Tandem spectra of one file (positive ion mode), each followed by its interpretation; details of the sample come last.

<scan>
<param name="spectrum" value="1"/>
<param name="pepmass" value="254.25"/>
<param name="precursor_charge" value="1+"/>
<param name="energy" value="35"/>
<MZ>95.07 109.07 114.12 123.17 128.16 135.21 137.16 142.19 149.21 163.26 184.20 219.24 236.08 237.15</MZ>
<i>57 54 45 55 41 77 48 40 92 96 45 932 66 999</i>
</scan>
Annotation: Ion formula probably C16H32NO+. The call may need more than this one scan. Eluted at 923 s.

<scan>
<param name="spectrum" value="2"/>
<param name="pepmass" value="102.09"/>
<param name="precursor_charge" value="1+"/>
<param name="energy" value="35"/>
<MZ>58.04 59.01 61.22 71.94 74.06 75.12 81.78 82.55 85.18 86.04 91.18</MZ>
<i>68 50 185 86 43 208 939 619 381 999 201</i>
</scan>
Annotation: Ion formula probably C5H12NO+. The call may need more than this one scan. Eluted at 861 s.

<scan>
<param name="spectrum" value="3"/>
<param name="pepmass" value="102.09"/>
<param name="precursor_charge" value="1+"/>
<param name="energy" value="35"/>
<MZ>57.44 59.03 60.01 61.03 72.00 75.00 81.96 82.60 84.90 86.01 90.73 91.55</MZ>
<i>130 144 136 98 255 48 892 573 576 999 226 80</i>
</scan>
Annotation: Ion formula probably C5H12NO+. The call may need more than this one scan. Eluted at 729 s.

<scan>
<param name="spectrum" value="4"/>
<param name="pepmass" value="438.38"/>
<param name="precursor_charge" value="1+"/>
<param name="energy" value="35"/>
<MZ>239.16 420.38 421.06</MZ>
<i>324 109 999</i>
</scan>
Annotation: Ion formula probably C23H52NO6+. The call may need more than this one scan. Eluted at 1263 s.

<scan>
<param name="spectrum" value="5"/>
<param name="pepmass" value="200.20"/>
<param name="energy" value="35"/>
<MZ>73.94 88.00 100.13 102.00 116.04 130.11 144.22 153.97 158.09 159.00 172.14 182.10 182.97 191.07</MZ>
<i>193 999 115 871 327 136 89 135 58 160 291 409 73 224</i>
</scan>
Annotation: Ion formula probably C12H26NO+. The call may need more than this one scan. Eluted at 805 s.

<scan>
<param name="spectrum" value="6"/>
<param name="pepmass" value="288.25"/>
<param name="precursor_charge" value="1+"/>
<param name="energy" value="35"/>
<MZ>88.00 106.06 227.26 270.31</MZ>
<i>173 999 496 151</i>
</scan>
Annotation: Ion formula probably C16H34NO3+. The call may need more than this one scan. Eluted at 742 s.

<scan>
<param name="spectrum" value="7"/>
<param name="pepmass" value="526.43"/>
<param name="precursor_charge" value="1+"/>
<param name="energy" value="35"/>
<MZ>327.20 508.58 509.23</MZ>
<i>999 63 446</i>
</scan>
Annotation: Ion formula probably C27H60NO8+. The call may need more than this one scan. Estimated probability 0.72. Eluted at 1055 s.

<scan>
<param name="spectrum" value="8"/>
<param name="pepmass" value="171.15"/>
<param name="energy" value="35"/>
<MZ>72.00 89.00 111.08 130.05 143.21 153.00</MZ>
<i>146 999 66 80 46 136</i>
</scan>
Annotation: Ion formula probably C9H19N2O+. The call may need more than this one scan. Eluted at 814 s.

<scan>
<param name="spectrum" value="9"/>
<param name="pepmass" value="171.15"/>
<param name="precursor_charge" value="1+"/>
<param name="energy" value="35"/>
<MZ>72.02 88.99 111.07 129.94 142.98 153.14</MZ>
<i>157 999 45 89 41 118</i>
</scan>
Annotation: Ion formula probably C9H19N2O+. The call may need more than this one scan. Eluted at 702 s.

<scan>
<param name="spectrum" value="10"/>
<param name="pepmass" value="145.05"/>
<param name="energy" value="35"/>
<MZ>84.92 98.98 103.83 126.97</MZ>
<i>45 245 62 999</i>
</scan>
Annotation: Ion formula probably C6H9O4+. The call may need more than this one scan. Eluted at 1495 s.

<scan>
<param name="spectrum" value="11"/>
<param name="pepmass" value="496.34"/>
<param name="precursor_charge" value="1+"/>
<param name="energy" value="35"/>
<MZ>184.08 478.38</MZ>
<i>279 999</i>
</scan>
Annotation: Ion formula probably C24H51NO7P+. The call may need more than this one scan. Eluted at 806 s.

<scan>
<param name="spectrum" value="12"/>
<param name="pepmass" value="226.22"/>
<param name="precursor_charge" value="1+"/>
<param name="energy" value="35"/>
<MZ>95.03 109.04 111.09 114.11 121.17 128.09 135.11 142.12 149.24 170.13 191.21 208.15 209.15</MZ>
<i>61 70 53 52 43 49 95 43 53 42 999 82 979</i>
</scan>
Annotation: Ion formula probably C14H28NO+. The call may need more than this one scan. Eluted at 834 s.

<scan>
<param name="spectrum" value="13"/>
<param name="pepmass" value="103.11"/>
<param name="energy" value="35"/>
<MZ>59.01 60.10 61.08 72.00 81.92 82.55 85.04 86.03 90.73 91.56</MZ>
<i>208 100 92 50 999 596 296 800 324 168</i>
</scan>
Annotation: Ion formula probably C6H15O+. The call may need more than this one scan. Eluted at 1497 s.

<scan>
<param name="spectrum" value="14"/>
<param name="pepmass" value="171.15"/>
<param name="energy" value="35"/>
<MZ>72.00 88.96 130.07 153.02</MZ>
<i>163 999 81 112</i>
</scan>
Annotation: Ion formula probably C9H19N2O+. The call may need more than this one scan. Eluted at 756 s.

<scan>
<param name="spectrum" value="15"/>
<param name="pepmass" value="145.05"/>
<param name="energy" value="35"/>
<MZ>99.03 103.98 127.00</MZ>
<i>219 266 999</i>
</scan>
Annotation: Ion formula probably C6H9O4+. The call may need more than this one scan. Eluted at 784 s.

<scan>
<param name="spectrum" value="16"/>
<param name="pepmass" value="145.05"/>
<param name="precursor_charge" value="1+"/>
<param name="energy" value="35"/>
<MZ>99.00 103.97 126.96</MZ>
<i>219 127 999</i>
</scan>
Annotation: Ion formula probably C6H9O4+. The call may need more than this one scan. Eluted at 1384 s.

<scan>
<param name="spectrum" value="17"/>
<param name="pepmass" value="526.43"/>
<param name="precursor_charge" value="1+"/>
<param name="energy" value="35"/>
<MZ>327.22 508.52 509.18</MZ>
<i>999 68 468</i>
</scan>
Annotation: Ion formula probably C27H60NO8+. The call may need more than this one scan. Eluted at 1296 s.

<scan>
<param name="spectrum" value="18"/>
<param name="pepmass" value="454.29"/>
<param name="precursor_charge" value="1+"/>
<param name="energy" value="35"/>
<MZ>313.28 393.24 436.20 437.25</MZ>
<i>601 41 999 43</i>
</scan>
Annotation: Ion formula probably C21H45NO7P+. The call may need more than this one scan. Eluted at 787 s.

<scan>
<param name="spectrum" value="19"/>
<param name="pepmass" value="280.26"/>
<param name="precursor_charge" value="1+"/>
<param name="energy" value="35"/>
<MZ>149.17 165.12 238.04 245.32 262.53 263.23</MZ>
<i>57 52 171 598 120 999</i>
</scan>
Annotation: Ion formula probably C18H34NO+. The call may need more than this one scan. Eluted at 809 s.

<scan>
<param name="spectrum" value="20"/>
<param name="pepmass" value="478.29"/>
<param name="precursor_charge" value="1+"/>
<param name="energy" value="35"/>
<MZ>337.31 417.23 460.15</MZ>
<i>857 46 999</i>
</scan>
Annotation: Ion formula probably C23H45NO7P+. The call may need more than this one scan. Eluted at 760 s.

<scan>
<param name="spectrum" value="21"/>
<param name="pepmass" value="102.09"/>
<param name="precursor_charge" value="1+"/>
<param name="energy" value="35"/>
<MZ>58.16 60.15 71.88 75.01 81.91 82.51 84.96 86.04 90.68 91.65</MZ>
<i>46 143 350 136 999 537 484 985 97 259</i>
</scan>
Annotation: Ion formula probably C5H12NO+. The call may need more than this one scan. Eluted at 774 s.

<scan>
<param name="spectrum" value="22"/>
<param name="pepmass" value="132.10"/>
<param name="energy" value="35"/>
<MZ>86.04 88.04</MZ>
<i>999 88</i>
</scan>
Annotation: Ion formula probably C6H14NO2+. The call may need more than this one scan. Estimated probability 0.54. Eluted at 722 s.

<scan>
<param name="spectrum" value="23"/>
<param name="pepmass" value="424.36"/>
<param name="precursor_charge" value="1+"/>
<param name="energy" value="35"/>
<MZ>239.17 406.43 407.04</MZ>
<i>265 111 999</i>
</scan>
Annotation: Ion formula probably C22H50NO6+. The call may need more than this one scan. Eluted at 911 s.

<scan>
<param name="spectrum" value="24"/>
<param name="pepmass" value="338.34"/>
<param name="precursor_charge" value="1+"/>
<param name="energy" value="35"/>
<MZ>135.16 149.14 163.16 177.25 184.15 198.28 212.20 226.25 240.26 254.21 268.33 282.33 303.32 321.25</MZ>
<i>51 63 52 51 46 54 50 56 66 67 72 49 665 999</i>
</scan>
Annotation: Ion formula probably C22H44NO+. The call may need more than this one scan. Eluted at 1153 s.

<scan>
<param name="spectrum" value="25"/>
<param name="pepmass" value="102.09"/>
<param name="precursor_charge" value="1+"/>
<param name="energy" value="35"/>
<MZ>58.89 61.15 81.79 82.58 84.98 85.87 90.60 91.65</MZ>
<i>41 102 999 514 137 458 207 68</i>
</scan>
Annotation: Ion formula probably C5H12NO+. The call may need more than this one scan. Eluted at 826 s.

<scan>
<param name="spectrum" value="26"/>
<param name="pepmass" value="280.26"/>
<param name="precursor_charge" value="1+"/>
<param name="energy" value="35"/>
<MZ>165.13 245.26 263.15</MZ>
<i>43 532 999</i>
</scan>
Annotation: Ion formula probably C18H34NO+. The call may need more than this one scan. Eluted at 949 s.

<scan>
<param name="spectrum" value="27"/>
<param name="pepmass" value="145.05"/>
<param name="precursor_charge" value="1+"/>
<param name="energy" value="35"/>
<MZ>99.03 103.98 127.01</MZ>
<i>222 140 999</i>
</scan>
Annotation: Ion formula probably C6H9O4+. The call may need more than this one scan. Eluted at 1414 s.

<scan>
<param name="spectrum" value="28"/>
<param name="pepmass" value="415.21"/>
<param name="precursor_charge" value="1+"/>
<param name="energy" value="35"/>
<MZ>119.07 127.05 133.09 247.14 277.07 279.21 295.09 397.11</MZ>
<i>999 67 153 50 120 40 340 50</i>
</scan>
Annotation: Ion formula probably C24H31O6+. The call may need more than this one scan. Eluted at 740 s.

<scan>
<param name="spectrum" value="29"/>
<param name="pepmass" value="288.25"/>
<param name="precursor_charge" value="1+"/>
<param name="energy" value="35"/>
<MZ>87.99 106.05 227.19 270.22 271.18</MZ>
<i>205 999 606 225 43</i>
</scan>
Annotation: Ion formula probably C16H34NO3+. The call may need more than this one scan. Eluted at 842 s.
